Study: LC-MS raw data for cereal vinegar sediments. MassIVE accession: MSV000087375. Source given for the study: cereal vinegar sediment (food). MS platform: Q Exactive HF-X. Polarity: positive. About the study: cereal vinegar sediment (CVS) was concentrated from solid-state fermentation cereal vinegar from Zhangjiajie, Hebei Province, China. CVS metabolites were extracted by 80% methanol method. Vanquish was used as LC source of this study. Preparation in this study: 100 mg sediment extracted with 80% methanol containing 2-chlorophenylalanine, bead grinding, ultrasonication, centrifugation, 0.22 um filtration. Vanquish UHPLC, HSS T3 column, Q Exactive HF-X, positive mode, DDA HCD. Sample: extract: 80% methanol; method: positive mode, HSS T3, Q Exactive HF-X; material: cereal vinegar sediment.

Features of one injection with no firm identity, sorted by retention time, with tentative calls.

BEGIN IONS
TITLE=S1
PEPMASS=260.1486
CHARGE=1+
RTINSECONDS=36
70.066 136 C4H8N+
81.034 125 C5H5O+
86.061 35
86.097 83 C5H12N+
88.077 38
95.050 30
98.061 35
98.985 34
111.045 46 C6H7O2+
116.071 47 C5H10NO2+
120.081 156 C8H10N+
128.107 49 C7H14NO+
130.853 31
136.076 105 C8H10NO+
154.933 41
166.090 32
172.943 38
182.118 93 C10H16NO2+ (C2H6O3 lost)
187.925 35
188.145 53
194.083 35
198.002 46
205.030 58
206.033 61
214.108 115 C10H16NO4+ (C2H6O lost)
216.139 49
218.981 94
231.045 50
233.023 37
233.166 67
236.950 48
241.997 45
242.104 85
242.140 999 C12H20NO4+ (H2O lost)
243.045 51
243.142 49
END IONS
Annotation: Likely formula C12H21NO5 ([M+H]+, ion C12H22NO5+).

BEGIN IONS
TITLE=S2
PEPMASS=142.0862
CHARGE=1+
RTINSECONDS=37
53.040 31 C4H5+ (C3H7NO2 lost)
56.943 166
58.066 62 C3H8N+ (C4H4O2 lost)
69.034 55 C4H5O+ (C3H7NO lost)
69.071 35 C5H9+ (C2H3NO2 lost)
70.066 337 C4H8N+ (C3H4O2 lost)
71.050 62 C4H7O+ (C3H5NO lost)
72.045 28 C3H6NO+ (C4H6O lost)
72.082 394 C4H10N+ (C3H2O2 lost)
72.938 174
74.061 31 C3H8NO+ (C4H4O lost)
74.954 32
82.066 27 C5H8N+ (C2H4O2 lost)
84.081 109 C5H10N+ (C2H2O2 lost)
86.061 94 C4H8NO+ (C3H4O lost)
86.097 34 C5H12N+ (C2O2 lost)
90.948 27
96.045 33 C5H6NO+ (C2H6O lost)
96.082 117 C6H10N+ (CH2O2 lost)
97.029 31 C5H5O2+ (C2H7N lost)
97.969 136
98.061 37 C5H8NO+ (C2H4O lost)
98.097 92 C6H12N+ (CO2 lost)
100.076 128 C5H10NO+ (C2H2O lost)
113.964 489
114.092 193 C6H12NO+ (CO lost)
114.128 40
118.943 38
118.969 92
120.024 96
124.040 36
124.076 92 C7H10NO+ (H2O lost)
124.113 83
125.024 123
131.975 52
142.087 999 C7H12NO2+ precursor
END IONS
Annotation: Ion formula C7H12NO2+; adduct and structure open.

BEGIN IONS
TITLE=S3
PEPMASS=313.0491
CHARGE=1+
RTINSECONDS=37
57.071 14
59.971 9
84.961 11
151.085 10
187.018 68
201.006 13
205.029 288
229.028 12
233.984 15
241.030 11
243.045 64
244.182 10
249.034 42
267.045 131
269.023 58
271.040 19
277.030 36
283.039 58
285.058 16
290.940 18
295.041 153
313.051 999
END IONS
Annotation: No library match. Candidate ion formulas, none certain: C12H13N2O6S+ (score 0.59, explains 70%). Top candidate: [M+H]+ of C12H12N2O6S. Assuming C12H13N2O6S+: fragment formulas: 283.039 C11H11N2O5S+, 277.030 C12H9N2O4S+, 271.040 C10H11N2O5S+, 269.023 C10H9N2O5S+, 267.045 C11H11N2O4S+, 249.034 C11H9N2O3S+, 243.045 C9H11N2O4S+, 229.028 C8H9N2O4S+, 205.029 C6H9N2O4S+, 187.018 C6H7N2O3S+, 57.071 C4H9+. Losses from the precursor: H2O to 295.041, CH2O to 283.039, CH2O2 to 267.045, CH2O2 + H2O to 249.034.

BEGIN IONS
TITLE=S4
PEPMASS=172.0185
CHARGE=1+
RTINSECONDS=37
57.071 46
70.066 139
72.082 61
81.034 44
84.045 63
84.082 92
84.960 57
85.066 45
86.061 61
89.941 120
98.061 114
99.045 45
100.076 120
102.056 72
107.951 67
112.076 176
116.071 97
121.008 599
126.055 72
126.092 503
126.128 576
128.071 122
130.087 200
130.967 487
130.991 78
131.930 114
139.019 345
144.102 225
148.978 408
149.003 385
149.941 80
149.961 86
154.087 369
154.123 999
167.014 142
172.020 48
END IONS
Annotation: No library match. No formula scored well. By mass alone: 84.045 C4H6NO+.

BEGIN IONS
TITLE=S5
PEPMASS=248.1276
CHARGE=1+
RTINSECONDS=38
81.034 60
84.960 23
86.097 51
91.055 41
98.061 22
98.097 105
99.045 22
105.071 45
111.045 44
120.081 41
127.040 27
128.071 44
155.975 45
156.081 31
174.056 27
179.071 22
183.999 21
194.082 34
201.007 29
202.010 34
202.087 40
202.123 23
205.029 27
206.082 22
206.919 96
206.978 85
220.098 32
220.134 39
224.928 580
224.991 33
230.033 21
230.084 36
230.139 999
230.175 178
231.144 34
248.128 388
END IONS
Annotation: Ion formula probably C14H18NO3+. Another ion of the same compound would help confirm this. Some main peaks are unassigned, so the spectrum may be mixed.

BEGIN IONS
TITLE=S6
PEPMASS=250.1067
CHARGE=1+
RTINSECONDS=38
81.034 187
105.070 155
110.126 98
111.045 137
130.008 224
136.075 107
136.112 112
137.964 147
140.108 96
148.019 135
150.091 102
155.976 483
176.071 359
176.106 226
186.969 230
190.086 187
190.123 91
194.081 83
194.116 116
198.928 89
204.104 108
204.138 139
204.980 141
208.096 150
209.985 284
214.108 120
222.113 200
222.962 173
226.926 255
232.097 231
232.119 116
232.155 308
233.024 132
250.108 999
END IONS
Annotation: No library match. No formula scored well. Losses from the precursor: H2O to 232.097, CO to 222.113, C2H4O2 to 190.086, C2H2O3 to 176.106. By mass alone: 140.108 C8H14NO+, 111.045 C6H7O2+, 105.070 C8H9+, 81.034 C5H5O+.

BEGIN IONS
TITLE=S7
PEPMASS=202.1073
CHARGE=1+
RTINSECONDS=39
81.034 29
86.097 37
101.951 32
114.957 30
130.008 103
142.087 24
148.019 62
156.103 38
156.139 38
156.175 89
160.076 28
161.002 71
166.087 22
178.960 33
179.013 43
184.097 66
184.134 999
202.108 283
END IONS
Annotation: Ion formula C9H16NO4+; adduct and structure open. Some main peaks are unassigned, so the spectrum may be mixed.

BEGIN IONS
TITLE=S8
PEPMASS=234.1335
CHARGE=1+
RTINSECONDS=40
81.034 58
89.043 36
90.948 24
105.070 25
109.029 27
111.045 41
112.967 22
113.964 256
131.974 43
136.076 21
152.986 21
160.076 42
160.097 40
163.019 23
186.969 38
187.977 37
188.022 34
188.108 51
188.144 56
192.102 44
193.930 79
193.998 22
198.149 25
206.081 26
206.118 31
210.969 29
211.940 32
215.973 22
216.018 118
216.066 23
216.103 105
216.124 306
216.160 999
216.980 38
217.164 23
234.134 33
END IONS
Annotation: Ion formula probably C10H20NO5+.

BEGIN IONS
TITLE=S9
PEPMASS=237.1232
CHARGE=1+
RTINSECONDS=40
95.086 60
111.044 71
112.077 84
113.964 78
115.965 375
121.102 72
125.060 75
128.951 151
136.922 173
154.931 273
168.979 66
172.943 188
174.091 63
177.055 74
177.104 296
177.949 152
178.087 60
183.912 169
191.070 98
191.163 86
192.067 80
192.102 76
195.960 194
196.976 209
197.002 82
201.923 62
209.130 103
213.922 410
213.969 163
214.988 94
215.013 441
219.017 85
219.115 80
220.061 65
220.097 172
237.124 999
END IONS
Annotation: Ion formula probably C12H17N2O3+. Some main peaks are unassigned, so the spectrum may be mixed.

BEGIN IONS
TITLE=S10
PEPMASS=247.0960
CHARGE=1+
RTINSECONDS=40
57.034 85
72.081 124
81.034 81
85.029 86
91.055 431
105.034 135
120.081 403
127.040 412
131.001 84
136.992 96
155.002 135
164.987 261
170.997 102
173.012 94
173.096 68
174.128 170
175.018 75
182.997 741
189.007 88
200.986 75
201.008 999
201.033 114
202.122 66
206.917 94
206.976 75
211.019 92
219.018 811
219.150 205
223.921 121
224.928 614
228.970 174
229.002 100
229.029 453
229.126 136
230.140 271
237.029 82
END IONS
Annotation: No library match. No formula scored well. By mass alone: 127.040 C6H7O3+, 91.055 C7H7+, 85.029 C4H5O2+, 81.034 C5H5O+, 72.081 C4H10N+, 57.034 C3H5O+. Commonly read as 91.055 (benzyl or tropylium), though other structures fit.

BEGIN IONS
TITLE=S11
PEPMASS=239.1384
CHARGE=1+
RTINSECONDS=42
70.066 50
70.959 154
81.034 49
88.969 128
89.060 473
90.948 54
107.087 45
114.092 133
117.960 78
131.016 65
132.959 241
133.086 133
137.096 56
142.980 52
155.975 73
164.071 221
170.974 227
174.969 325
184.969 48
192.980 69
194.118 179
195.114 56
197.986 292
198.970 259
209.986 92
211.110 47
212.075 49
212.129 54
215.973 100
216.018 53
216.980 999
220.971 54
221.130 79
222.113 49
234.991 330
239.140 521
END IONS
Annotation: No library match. No formula scored well. Losses from the precursor: CH3NO to 194.118. By mass alone: 133.086 C6H13O3+, 114.092 C6H12NO+, 89.060 C4H9O2+, 70.066 C4H8N+. Commonly read as 89.060 (polyethylene glycol unit), though other structures fit.

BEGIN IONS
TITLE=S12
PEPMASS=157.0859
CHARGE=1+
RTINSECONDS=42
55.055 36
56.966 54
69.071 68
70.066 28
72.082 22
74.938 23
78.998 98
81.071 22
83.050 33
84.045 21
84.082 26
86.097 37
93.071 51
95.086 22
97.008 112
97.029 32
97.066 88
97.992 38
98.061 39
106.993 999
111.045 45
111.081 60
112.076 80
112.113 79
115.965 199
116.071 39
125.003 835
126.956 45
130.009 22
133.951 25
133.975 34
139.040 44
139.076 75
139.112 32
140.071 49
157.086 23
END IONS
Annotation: Ion formula probably C8H13O3+. Some main peaks are unassigned, so the spectrum may be mixed.

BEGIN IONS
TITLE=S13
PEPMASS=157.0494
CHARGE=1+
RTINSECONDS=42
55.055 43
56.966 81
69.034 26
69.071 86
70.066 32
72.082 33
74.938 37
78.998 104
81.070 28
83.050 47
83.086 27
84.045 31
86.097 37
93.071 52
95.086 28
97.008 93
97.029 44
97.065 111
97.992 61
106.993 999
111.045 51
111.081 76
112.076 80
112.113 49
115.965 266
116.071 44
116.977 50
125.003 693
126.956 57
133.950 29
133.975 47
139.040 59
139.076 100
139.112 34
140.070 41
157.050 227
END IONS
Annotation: Ion formula probably C7H9O4+. The call may need more than this one scan. Some main peaks are unassigned, so the spectrum may be mixed.

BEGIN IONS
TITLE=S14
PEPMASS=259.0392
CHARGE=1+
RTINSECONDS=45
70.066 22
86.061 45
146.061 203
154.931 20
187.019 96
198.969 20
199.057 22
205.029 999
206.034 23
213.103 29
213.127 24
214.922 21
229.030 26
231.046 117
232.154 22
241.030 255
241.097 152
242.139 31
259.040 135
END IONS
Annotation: Likely metal adduct ion.

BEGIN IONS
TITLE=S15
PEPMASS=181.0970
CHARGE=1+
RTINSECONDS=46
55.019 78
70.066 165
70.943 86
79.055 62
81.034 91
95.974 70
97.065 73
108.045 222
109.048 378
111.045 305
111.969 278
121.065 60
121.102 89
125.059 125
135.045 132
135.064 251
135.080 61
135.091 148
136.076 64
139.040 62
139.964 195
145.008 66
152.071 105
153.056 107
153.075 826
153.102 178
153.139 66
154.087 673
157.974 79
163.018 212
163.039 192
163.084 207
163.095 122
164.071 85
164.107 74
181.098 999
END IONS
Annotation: Ion formula C9H13N2O2+; adduct and structure open.

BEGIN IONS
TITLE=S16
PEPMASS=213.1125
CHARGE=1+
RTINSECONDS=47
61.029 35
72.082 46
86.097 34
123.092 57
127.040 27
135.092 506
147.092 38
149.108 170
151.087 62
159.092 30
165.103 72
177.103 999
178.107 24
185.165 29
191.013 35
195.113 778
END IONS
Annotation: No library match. No formula scored well. By mass alone: 165.103 C9H13N2O+, 149.108 C9H13N2+, 135.092 C8H11N2+, 123.092 C7H11N2+.
